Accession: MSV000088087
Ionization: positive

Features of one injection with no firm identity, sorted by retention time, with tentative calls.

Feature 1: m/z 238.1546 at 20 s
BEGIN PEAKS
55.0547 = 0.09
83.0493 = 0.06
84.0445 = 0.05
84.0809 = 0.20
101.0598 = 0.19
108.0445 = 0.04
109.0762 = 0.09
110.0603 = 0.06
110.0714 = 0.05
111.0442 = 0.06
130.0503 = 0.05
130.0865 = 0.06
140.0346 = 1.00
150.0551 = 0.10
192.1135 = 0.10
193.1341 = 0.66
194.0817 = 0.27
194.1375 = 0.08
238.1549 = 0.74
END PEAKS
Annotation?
Neutral losses: CH3NO to 193.1341. Small ions: 130.0865 C6H12NO2+, 111.0442 C6H7O2+, 110.0603 C6H8NO+, 109.0762 C6H9N2+, 101.0598 C5H9O2+, 84.0809 C5H10N+, 83.0493 C5H7O+, 55.0547 C4H7+. No confident formula. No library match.

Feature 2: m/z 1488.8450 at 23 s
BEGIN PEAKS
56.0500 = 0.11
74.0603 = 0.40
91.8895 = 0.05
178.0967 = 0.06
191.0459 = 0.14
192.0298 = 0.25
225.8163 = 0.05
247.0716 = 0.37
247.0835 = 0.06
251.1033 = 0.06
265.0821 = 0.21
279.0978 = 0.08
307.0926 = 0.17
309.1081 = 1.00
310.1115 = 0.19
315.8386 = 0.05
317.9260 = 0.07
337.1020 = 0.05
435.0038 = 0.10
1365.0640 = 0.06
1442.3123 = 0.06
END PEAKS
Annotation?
Small ions: 74.0603 C3H8NO+, 56.0500 C3H6N+. No confident formula. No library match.

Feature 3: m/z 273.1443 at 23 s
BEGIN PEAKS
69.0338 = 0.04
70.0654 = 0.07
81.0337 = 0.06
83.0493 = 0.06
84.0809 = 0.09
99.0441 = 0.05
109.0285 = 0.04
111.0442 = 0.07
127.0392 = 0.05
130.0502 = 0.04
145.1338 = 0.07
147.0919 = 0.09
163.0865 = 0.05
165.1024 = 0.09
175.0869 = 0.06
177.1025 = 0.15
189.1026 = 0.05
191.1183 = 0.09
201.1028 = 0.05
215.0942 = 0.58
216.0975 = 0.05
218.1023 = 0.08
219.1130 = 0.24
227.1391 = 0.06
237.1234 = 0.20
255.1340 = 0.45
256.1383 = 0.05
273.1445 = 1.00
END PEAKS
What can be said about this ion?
Neutral losses: H2O to 255.1340, 2 H2O to 237.1234, 3 H2O to 219.1130, C8H13NO5 to 70.0654. Ion C12H21N2O5+, likely [M+H]+ of C12H20N2O5; structure open. Class: Diazines. Confidence 0.91.
Chance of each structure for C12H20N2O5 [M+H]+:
- 4-[5-(3,4-dihydroxybutyl)pyrazin-2-yl]butane-1,2,3-triol, OCC(O)CCc1cnc(CC(O)C(O)CO)cn1: 0.22
- 1-[6-(4-hydroxybutyl)pyrazin-2-yl]butane-1,2,3,4-tetrol, OCCCCc1cncc(C(O)C(O)C(O)CO)n1: 0.06
- 4-[6-(2,3-dihydroxybutyl)pyrazin-2-yl]butane-1,2,3-triol, CC(O)C(O)Cc1cncc(CC(O)C(O)CO)n1: 0.04
- 4-[5-(2,3-dihydroxybutyl)pyrazin-2-yl]butane-1,2,3-triol, CC(O)C(O)Cc1cnc(CC(O)C(O)CO)cn1: 0.03
- none of these: 0.65

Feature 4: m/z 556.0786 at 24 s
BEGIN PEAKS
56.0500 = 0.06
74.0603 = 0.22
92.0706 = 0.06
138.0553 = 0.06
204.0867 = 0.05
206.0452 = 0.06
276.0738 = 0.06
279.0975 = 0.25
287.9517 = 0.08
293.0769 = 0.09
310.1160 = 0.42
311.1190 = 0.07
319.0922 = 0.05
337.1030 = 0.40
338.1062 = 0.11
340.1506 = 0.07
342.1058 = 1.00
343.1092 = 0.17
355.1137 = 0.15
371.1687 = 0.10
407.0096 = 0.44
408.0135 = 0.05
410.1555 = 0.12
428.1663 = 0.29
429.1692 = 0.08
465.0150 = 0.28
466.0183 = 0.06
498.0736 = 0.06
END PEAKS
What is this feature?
Neutral losses: C3H9NO2 to 465.0150. Small ions: 138.0553 C7H8NO2+, 92.0706 C3H10NO2+, 74.0603 C3H8NO+, 56.0500 C3H6N+. No confident formula. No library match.

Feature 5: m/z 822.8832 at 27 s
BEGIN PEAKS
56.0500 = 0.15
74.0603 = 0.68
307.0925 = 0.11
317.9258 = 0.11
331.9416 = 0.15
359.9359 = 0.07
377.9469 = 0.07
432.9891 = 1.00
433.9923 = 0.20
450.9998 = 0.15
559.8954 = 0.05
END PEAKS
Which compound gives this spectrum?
Small ions: 74.0603 C3H8NO+, 56.0500 C3H6N+. No confident formula. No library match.

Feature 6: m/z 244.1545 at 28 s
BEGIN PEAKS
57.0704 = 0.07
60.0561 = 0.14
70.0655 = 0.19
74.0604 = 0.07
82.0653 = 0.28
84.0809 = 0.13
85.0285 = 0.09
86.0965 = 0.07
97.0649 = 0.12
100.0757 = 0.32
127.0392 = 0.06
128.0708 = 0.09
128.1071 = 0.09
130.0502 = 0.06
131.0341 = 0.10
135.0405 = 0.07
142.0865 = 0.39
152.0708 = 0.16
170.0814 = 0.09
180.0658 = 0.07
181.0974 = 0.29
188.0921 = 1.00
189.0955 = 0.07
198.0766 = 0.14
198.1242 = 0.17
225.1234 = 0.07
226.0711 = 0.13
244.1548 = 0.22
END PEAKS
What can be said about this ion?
Neutral losses: C4H8 to 188.0921. Tentative composition C12H22NO4+. Confidence 0.88.

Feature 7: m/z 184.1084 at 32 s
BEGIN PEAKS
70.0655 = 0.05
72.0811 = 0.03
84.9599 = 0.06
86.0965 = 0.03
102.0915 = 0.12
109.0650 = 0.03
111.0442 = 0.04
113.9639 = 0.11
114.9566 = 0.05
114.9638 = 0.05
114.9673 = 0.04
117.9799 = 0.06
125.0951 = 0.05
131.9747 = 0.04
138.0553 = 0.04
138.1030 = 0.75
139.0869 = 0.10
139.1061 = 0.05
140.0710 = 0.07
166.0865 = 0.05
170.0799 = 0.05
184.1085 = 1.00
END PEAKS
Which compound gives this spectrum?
Neutral losses: CH3NO to 139.0869, CH2O2 to 138.1030. Small ions: 140.0710 C7H10NO2+, 139.0869 C7H11N2O+, 138.1030 C7H12N3+, 111.0442 C6H7O2+, 102.0915 C5H12NO+, 70.0655 C4H8N+. Candidate ion formulas, none certain: C8H14N3O2+ 0.38. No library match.

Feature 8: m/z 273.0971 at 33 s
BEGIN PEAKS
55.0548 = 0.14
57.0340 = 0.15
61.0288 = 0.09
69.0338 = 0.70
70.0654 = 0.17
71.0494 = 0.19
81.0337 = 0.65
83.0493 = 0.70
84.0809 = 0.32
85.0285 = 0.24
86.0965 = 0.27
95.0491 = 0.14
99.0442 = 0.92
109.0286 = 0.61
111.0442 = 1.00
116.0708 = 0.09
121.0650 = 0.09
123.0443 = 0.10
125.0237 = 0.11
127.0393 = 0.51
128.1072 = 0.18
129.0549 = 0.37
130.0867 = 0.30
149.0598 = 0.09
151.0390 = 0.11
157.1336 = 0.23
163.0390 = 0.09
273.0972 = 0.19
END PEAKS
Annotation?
Neutral losses: C6H10O4 to 127.0393, C6H10O5 to 111.0442. Small ions: 129.0549 C6H9O3+, 127.0393 C6H7O3+, 111.0442 C6H7O2+, 109.0286 C6H5O2+, 99.0442 C5H7O2+, 83.0493 C5H7O+, 81.0337 C5H5O+, 69.0338 C4H5O+. No confident formula. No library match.

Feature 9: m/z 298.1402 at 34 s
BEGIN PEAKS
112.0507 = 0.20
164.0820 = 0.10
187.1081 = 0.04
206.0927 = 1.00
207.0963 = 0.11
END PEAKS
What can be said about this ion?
Small ions: 112.0507 C4H6N3O+. Candidate ion formulas, none certain: C13H20N3O5+ 0.53. Top candidate: [M+H]+ of C13H19N3O5. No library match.

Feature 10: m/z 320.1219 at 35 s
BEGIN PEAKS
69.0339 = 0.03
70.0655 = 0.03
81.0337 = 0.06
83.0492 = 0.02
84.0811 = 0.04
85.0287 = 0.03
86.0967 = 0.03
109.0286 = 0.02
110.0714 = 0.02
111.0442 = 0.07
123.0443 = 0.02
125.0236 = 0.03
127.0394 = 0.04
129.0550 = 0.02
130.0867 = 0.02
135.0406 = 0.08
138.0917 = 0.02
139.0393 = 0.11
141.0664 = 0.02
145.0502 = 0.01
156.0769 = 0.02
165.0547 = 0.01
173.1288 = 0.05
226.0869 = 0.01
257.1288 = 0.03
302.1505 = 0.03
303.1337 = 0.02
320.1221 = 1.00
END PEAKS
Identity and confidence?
Small ions: 173.1288 C8H17N2O2+, 139.0393 C7H7O3+, 127.0394 C6H7O3+, 111.0442 C6H7O2+, 86.0967 C5H12N+, 84.0811 C5H10N+, 81.0337 C5H5O+, 69.0339 C4H5O+. No confident formula. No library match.

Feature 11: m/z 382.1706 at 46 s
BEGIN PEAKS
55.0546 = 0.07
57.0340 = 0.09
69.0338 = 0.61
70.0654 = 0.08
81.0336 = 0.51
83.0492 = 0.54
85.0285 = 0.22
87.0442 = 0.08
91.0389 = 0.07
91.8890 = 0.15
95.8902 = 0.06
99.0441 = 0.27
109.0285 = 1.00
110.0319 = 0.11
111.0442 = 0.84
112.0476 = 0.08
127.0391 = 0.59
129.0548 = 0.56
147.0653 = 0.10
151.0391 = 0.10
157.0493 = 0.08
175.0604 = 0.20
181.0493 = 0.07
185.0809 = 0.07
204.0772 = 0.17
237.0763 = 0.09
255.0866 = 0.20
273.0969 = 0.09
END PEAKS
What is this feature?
Ion C15H28NO10+, likely [M+NH4]+ of C15H24O10; structure open. Confidence 0.89.

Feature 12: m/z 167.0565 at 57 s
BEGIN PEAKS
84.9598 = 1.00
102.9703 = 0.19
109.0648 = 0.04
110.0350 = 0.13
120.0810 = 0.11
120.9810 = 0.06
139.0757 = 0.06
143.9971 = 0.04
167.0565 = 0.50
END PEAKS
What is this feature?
Tentative composition C6H7N4O2+. Much of the strong signal is not assigned to this ion.

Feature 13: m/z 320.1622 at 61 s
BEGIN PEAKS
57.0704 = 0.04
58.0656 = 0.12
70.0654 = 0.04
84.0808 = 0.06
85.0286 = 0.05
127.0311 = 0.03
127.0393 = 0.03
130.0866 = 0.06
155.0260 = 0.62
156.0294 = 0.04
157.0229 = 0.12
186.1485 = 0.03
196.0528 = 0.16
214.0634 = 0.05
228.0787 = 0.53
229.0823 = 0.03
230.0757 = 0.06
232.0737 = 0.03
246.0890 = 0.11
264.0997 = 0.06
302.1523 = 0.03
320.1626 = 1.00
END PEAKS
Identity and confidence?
Small ions: 130.0866 C6H12NO2+, 127.0393 C6H7O3+, 85.0286 C4H5O2+, 84.0808 C5H10N+, 70.0654 C4H8N+, 58.0656 C3H8N+, 57.0704 C4H9+. No confident formula. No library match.

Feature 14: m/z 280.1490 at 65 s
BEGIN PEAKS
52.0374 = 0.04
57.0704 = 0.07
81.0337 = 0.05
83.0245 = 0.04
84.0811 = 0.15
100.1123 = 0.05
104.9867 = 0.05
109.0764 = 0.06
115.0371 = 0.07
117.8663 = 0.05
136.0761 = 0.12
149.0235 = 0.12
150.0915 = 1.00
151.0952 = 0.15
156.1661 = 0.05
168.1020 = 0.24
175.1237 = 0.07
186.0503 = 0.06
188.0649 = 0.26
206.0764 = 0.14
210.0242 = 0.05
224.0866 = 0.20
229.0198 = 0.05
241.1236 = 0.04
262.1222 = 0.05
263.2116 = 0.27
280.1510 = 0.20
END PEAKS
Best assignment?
Neutral losses: C4H8 to 224.0866. Small ions: 150.0915 C9H12NO+, 136.0761 C8H10NO+, 109.0764 C6H9N2+, 100.1123 C6H14N+, 84.0811 C5H10N+, 57.0704 C4H9+. No confident formula. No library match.

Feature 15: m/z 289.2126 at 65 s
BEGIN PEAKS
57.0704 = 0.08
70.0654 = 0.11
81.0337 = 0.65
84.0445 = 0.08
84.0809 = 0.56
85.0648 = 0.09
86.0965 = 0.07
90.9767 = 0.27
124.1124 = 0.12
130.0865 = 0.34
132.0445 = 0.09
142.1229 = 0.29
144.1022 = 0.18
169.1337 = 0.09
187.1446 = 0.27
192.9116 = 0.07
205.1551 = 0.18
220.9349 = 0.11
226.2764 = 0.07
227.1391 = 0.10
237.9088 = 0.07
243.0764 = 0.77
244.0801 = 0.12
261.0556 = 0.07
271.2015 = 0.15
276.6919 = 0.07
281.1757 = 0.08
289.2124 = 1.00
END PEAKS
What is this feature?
Neutral losses: H2O to 271.2015. Ion C14H29N2O4+, likely [M+H]+ of C14H28N2O4; structure open. Confidence 0.79.

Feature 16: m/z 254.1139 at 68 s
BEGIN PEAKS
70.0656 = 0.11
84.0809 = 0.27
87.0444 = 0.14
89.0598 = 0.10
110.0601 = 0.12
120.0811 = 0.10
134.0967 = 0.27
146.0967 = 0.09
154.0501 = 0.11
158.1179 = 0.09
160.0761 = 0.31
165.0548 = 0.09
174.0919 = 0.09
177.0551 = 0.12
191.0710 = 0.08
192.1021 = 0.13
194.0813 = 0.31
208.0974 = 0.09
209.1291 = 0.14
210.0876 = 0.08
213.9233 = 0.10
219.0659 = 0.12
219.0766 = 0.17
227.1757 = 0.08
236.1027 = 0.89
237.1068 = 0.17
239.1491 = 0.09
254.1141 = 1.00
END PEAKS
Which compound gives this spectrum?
Neutral losses: H2O to 236.1027, H2O + NH3 to 219.0766. Tentative composition C11H16N3O4+. Confidence 0.53.

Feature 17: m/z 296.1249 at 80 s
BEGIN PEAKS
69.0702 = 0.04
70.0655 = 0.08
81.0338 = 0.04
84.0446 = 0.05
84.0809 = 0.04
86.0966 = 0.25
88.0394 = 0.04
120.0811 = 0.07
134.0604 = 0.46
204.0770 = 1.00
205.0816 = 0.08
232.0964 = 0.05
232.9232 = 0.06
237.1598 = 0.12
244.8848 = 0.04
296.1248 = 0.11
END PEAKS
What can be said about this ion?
Small ions: 120.0811 C8H10N+, 86.0966 C5H12N+, 84.0446 C4H6NO+, 70.0655 C4H8N+. No confident formula. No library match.

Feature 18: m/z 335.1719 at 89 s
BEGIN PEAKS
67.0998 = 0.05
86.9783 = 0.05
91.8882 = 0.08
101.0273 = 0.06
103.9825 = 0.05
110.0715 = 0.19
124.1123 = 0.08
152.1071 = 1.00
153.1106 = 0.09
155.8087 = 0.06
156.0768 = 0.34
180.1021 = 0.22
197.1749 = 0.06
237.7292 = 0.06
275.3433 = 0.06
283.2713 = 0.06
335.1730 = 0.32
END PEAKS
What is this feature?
Ion C16H23N4O4+, likely [M+H]+ of C16H22N4O4; structure open. Class: Carboxylic acids and derivatives. Confidence 0.78.
Chance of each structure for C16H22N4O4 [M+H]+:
- CCC=CC(=O)N1CCCC1C(=O)NC(Cc1cnc[nH]1)C(=O)O (in silico): 0.10
- none of these: 0.90

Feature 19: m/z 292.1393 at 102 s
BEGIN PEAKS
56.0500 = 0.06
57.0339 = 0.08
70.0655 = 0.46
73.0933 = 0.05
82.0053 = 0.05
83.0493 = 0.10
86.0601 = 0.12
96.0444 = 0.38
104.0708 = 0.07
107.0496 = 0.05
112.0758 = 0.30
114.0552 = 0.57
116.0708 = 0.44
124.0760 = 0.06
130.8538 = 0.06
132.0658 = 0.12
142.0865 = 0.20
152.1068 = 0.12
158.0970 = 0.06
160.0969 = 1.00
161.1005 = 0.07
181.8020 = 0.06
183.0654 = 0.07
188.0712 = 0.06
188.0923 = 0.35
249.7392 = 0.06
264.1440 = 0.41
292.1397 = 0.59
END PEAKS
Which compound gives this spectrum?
Neutral losses: CO to 264.1440, C5H8O4 to 160.0969, C6H12O6 to 112.0758. Ion C12H22NO7+, likely [M+H]+ of C12H21NO7; structure open. Confidence 0.72.
